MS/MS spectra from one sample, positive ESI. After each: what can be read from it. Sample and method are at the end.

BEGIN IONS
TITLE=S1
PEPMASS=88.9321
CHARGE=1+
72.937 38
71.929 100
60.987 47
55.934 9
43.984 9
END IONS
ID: Reads as inorganic or metal-containing ion.

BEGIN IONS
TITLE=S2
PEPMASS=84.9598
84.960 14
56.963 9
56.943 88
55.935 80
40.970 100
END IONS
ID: Reads as inorganic or metal-containing ion.

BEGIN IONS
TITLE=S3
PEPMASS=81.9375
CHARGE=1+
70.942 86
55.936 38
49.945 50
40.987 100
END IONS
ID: Reads as inorganic or metal-containing ion.

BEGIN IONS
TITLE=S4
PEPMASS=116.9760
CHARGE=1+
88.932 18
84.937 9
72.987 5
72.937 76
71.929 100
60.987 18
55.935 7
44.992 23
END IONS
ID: Reads as inorganic or metal-containing ion.

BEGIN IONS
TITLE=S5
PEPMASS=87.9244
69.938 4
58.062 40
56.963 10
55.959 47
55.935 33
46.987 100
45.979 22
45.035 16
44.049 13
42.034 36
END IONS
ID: Reads as inorganic or metal-containing ion.

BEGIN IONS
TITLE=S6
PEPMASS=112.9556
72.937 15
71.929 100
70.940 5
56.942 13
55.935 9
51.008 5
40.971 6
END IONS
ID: Reads as inorganic or metal-containing ion.

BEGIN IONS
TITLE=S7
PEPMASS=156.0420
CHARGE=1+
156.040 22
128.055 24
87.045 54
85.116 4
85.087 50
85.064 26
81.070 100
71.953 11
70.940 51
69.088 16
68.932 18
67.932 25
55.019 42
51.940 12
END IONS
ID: Fragments with one fitting formula: 87.045 C4H7O2+. No confident formula. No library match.

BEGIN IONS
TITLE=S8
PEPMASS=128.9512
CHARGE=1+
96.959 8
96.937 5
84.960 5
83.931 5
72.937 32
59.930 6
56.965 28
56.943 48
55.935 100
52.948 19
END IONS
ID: Reads as inorganic or metal-containing ion.

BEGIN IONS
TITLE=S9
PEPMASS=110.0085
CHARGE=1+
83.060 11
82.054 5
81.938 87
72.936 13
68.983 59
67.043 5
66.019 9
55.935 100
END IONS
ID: Reads as inorganic or metal-containing ion.

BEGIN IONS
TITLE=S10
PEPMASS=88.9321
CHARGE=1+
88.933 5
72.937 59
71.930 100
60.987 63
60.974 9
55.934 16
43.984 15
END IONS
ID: Reads as inorganic or metal-containing ion.

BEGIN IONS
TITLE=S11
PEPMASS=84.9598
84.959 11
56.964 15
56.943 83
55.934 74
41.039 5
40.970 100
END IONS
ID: Reads as inorganic or metal-containing ion.

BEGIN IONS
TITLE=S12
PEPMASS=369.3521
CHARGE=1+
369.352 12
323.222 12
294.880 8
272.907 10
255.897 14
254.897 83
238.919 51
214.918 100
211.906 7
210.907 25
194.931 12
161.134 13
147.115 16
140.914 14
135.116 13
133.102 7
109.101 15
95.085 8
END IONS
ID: Ion formula C27H45+; adduct and structure open. A better scan would help confirm this. Much of the strong signal is not assigned to this ion.

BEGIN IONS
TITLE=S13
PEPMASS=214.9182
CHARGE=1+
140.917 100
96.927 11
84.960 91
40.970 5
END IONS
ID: Reads as inorganic or metal-containing ion.

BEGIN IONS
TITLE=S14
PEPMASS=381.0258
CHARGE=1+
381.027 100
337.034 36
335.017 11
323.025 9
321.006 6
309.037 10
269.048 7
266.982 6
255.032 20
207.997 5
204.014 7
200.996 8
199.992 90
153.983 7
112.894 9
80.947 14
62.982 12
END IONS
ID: Mass differences fit CO2 to 337.034. Assigned ions: 266.982 C13H3ClF3O+, 255.032 C11H9ClFN2O2+, 199.992 C5H5ClF2NO3+. Ion formula probably C14H10ClF4N2O4+.
Possible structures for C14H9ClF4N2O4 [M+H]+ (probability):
flufenpyr, Cc1c(C(F)(F)F)cnn(-c2cc(OCC(=O)O)c(Cl)cc2F)c1=O, p=0.22
not listed, p=0.78

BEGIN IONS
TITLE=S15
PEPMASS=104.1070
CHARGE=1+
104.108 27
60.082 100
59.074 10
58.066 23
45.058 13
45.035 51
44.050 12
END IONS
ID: Mass differences fit C2H6O to 58.066. Ion formula probably C5H14NO+. The call may need more than this one scan.

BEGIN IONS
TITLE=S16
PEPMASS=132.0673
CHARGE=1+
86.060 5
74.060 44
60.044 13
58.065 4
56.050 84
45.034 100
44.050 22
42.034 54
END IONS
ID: Fragments with one fitting formula: 56.050 C3H6N+, 45.034 C2H5O+, 42.034 C2H4N+. No confident formula. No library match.

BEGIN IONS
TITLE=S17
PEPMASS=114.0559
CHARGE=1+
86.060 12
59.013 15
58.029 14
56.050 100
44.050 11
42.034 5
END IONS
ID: Mass differences fit CO to 86.060. Fragments: 59.013 C2H3O2+, 58.029 C2H4NO+, 56.050 C3H6N+. C5H8NO2+; most likely C5H7NO2 as [M+H]+. No structure assigned.
Possible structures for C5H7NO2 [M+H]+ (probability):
N-Methylsuccinimide, CN1C(=O)CCC1=O, p=0.34
2-ethylidene-1,3-oxazolidin-4-one, CC=C1NC(=O)CO1, p=0.03
not listed, p=0.63

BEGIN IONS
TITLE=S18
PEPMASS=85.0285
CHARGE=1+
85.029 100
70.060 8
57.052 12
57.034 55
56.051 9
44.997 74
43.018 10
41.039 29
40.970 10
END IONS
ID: Mass differences fit CO to 57.034, C2H2O to 43.018, CO2 to 41.039. Ion formula probably C4H5O2+. The call may need more than this one scan.
Possible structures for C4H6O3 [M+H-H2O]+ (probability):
Succinic acid semialdehyde, O=CCCC(=O)O, p=0.13
not listed, p=0.87

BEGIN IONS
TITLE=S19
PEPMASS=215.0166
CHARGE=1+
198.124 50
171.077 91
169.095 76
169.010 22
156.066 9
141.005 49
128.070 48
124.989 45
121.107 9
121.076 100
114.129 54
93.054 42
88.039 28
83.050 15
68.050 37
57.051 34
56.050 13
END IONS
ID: Mass differences fit CH2O2 to 169.010. No confident formula. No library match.

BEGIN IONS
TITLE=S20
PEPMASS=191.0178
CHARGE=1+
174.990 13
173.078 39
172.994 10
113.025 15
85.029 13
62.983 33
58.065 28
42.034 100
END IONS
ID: Fragments with one fitting formula: 85.029 C4H5O2+. No confident formula. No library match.

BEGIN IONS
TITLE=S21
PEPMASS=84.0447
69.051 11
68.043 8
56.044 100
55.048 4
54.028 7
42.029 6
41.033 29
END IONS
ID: Ion formula C4H6NO+; adduct and structure open. A better scan would help confirm this. Much of the strong signal is not assigned to this ion.

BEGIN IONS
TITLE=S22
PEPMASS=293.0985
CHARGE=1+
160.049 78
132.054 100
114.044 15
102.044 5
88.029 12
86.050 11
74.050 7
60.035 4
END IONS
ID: Ion formula C10H17N2O8+; adduct and structure open. Another ion of the same compound would help confirm this.

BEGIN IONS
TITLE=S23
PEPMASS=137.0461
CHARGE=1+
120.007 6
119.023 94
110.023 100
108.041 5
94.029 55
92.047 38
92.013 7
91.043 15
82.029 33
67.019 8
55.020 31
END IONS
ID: Ion formula probably C5H5N4O+.

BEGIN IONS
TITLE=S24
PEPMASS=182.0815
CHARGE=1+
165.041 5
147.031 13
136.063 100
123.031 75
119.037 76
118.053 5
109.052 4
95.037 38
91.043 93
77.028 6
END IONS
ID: Ion formula C9H12NO3+; adduct and structure open.

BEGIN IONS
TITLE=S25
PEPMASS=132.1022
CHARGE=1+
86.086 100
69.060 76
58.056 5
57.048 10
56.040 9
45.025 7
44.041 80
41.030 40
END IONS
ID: Ion formula C6H14NO2+; adduct and structure open. Much of the strong signal is not assigned to this ion.

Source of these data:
Source: Homo sapiens
MS platform: 6545 Q-TOF LC/MS
Sample: dose: 10 uL injection
Project: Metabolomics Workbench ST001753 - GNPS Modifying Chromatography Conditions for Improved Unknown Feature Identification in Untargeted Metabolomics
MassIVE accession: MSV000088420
